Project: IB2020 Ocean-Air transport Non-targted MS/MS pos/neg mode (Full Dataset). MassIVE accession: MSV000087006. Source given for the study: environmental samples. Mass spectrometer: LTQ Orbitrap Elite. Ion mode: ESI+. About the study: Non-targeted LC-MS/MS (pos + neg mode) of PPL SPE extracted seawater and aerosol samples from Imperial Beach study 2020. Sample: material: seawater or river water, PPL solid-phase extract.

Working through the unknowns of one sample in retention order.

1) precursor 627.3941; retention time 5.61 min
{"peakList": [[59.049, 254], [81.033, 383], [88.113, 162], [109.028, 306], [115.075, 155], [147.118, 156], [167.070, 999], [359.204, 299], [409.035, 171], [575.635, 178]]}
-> By mass alone: 167.070 C9H11O3+, 115.075 C6H11O2+, 109.028 C6H5O2+, 81.033 C5H5O+, 59.049 C3H7O+.

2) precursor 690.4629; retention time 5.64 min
{"peakList": [[59.049, 168, "C3H7O+"], [81.033, 157, "C5H5O+"], [109.028, 721, "C6H5O2+"], [117.090, 276, "C6H13O2+"], [139.075, 138, "C8H11O2+"], [167.070, 999, "C9H11O3+"], [225.111, 245, "C12H17O4+"], [301.164, 165, "C15H25O6+"], [359.203, 175], [417.247, 277]]}
-> Best ion formula, uncertain: C32H68NO14+. This ion alone may not settle the call. (p = 0.76)

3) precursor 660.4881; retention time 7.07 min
{"peakList": [[57.034, 193, "C3H5O+"], [59.049, 493, "C3H7O+"], [75.044, 488, "C3H7O2+"], [99.080, 253, "C6H11O+"], [113.059, 294, "C6H9O2+"], [115.075, 743, "C6H11O2+"], [117.090, 673, "C6H13O2+"], [133.085, 999, "C6H13O3+"], [173.117, 652, "C9H17O3+"], [191.127, 304, "C9H19O4+"]]}
-> Ion C32H70NO12+, likely [M+NH4]+ of C32H66O12; structure open. (p = 0.86)

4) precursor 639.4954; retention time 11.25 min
{"peakList": [[71.085, 97, "C5H11+"], [85.101, 84, "C6H13+"], [89.059, 353], [124.999, 240, "C2H6O4P+"], [133.085, 258], [169.025, 270, "C4H10O5P+"], [177.111, 168], [231.062, 93, "C6H16O7P+"], [275.088, 999, "C8H20O8P+"], [457.291, 94, "C21H46O8P+"]]}
-> Ion C34H72O8P+, likely [M+H]+ of C34H71O8P; structure open. Class: Organic phosphoric acids and derivatives. (p = 0.80).
Chance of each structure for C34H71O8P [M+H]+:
  bis[2-(2-tridecoxyethoxy)ethyl] hydrogen phosphate, CCCCCCCCCCCCCOCCOCCOP(=O)(O)OCCOCCOCCCCCCCCCCCCC, p=30%
  CCCCCCCCCCCCCCCCCCCCCCCCCCOCCOCCOCCOCCOP(=O)(O)O (in silico), p=3%
  CCCCCCCCCCCCCOCCOCCOCCOCCOP(=O)(O)OCCCCCCCCCCCCC (in silico), p=3%
  something else, p=64%

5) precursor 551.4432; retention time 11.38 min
{"peakList": [[71.085, 56, "C5H11+"], [85.101, 60, "C6H13+"], [89.059, 97], [98.984, 307, "H4O4P+"], [187.036, 999, "C4H12O6P+"], [369.238, 51, "C17H38O6P+"]]}
-> Best ion formula, uncertain: C30H64O6P+. (p = 0.56)

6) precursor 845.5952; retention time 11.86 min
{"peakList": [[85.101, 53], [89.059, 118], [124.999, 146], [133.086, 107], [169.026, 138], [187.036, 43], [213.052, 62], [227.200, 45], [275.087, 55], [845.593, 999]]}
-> By mass alone: 133.086 C6H13O3+, 89.059 C4H9O2+, 85.101 C6H13+.

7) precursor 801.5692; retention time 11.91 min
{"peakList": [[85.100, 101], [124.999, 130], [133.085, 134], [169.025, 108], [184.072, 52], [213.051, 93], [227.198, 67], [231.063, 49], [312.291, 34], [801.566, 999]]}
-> By mass alone: 133.085 C6H13O3+, 85.100 C6H13+.

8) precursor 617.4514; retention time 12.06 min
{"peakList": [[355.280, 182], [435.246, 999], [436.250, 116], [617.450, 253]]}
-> Formula candidates: C32H67NaO7P+ (76% of fragment height).

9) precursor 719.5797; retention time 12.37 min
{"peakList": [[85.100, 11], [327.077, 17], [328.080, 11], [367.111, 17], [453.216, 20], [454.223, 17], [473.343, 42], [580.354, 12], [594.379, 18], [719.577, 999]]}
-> Best ion formula, uncertain: C42H80NaO7+. This scan alone may not settle the call.

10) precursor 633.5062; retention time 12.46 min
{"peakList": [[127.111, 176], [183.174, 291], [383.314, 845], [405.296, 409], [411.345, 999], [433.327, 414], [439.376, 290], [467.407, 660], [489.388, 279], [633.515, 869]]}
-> Formula candidates: C37H70NaO6+ (84% of fragment height). By mass alone: 127.111 C8H15O+.

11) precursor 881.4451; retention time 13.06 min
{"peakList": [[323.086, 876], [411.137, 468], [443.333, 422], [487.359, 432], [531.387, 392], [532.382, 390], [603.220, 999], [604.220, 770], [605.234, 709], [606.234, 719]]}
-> Not annotated.
